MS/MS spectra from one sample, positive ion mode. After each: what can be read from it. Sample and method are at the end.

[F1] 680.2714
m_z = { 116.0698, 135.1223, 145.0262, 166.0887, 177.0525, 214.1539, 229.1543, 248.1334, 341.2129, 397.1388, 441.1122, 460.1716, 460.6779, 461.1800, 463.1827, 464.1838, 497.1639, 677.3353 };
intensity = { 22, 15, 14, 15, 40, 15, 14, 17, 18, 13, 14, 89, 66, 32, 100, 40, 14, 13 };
Fragments with one fitting formula: 116.0698 C5H10NO2+. RT = 4.1 min

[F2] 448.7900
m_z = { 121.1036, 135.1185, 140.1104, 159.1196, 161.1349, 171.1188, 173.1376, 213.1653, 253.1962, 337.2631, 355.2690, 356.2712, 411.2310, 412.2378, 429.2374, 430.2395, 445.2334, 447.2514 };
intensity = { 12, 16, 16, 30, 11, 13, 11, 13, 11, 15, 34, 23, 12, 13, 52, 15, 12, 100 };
No annotation. RT = 5.0 min

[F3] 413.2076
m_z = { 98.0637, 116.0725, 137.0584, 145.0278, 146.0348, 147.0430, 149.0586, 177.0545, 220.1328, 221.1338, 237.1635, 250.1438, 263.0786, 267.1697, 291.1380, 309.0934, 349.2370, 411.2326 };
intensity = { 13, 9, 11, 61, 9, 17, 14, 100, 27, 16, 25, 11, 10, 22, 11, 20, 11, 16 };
Ion C23H29N2O5+, likely [M+H]+ of C23H28N2O5; structure open. Class: Cinnamic acids and derivatives. Confidence 0.77. RT = 3.9 min.
Annotated peaks: 137.0584 C8H9O2+ | 145.0278 C9H5O2+ | 147.0430 C9H7O2+ | 149.0586 C9H9O2+ | 177.0545 C10H9O3+ | 220.1328 C13H18NO2+ | 221.1338 C17H17+ | 237.1635 C18H21+ | 250.1438 C14H20NO3+ | 267.1697 C14H23N2O3+ | 291.1380 C20H19O2+

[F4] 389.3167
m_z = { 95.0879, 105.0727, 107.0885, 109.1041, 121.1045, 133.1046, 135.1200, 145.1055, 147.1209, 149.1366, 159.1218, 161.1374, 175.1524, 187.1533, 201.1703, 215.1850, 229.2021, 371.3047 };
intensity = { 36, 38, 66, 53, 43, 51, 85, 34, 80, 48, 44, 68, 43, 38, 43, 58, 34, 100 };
Precursor loses H2O to 371.3047. RT = 7.0 min

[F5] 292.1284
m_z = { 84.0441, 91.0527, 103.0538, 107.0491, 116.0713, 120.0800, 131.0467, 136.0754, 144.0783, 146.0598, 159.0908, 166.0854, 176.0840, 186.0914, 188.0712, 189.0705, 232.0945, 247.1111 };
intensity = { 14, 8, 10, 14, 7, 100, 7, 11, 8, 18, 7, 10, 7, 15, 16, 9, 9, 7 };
Ranked ion formulas (unconfirmed): C14H18N3O4+ (score 0.50, explains 80%). The first would be C14H17N3O4 as [M+H]+. If C14H18N3O4+: assigned ions: 188.0712 C11H10NO2+, 186.0914 C12H12NO+, 166.0854 C9H12NO2+, 159.0908 C10H11N2+, 146.0598 C9H8NO+, 136.0754 C8H10NO+, 120.0800 C8H10N+, 116.0713 C5H10NO2+, 107.0491 C7H7O+, 103.0538 C8H7+, 84.0441 C4H6NO+. RT = 1.4 min

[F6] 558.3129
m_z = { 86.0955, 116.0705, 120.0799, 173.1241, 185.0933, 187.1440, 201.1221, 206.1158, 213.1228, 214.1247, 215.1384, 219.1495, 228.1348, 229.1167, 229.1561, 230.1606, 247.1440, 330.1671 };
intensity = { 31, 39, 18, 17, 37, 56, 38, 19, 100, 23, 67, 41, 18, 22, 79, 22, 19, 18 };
Fragments with one fitting formula: 116.0705 C5H10NO2+, 86.0955 C5H12N+. RT = 3.2 min

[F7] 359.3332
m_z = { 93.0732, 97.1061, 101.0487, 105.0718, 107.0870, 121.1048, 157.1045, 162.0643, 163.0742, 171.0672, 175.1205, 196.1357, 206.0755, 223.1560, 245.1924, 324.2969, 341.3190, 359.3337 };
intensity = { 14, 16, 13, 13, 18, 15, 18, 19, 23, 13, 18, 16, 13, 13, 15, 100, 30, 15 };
Precursor loses H2O + NH3 to 324.2969. RT = 5.0 min

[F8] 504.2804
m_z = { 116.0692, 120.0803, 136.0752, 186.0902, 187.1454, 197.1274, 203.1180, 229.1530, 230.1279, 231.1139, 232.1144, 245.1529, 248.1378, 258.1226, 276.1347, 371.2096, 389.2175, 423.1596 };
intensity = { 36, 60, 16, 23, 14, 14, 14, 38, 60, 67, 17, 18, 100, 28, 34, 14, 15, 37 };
Ion C25H38N5O6+, likely [M+H]+ of C25H37N5O6; structure open. Confidence 0.86. RT = 3.4 min.
Annotated peaks: 120.0803 C8H10N+ | 136.0752 C8H10NO+ | 186.0902 C12H12NO+ | 187.1454 C9H19N2O2+ | 197.1274 C10H17N2O2+ | 203.1180 C12H15N2O+ | 230.1279 C13H16N3O+ | 231.1139 C13H15N2O2+ | 245.1529 C16H21O2+ | 248.1378 C13H18N3O2+ | 258.1226 C14H16N3O2+ | 276.1347 C14H18N3O3+ | 371.2096 C20H27N4O3+ | 389.2175 C20H29N4O4+
Chance of each structure for C25H37N5O6 [M+H]+: CC(C)CC(NC(=O)C(Cc1ccccc1)NC(=O)C(N)CCC(N)=O)C(=O)N1CCCC1C(=O)O (in silico): 0.06 | CCC(C)C(NC(=O)C(Cc1ccccc1)NC(=O)C(N)CCC(N)=O)C(=O)N1CCCC1C(=O)O (in silico): 0.04 | something else: 0.90

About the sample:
Species: Mus musculus
Acquired on: maXis
Sample metadata: treatment: pHMO in drinking water; method: C18 reverse phase, positive ESI LC-MS/MS; time: day after treatment: d17; treatment stage: Post-treatment; material: feces
